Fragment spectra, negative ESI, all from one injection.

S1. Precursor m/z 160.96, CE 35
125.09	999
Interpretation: Composition C6H3Cl2O-; not identified further. May be an in-source fragment. RT = 40.4 min

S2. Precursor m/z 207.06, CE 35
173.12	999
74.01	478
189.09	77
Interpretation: Best ion formula, uncertain: C10H11N2OS-. May be an in-source fragment. RT = 40.5 min

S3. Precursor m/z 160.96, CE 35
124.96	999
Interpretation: Best ion formula, uncertain: C6H3Cl2O-. May be an in-source fragment. RT = 40.5 min

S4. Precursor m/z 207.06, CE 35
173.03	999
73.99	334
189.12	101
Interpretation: Best ion formula, uncertain: C10H11N2OS-. May be an in-source fragment. (p = 0.79). RT = 40.6 min

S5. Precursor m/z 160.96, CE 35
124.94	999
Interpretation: Best ion formula, uncertain: C6H3Cl2O-. This scan alone may not settle the call. RT = 40.7 min

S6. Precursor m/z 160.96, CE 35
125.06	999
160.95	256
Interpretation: Best ion formula, uncertain: C6H3Cl2O-. This scan alone may not settle the call. RT = 40.8 min

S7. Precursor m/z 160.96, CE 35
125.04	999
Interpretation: Best ion formula, uncertain: C6H3Cl2O-. This scan alone may not settle the call. RT = 40.8 min

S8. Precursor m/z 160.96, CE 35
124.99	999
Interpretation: Best ion formula, uncertain: C6H3Cl2O-. This scan alone may not settle the call. RT = 40.9 min

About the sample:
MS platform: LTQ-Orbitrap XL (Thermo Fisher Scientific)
Run details: blank or medium control
Dataset: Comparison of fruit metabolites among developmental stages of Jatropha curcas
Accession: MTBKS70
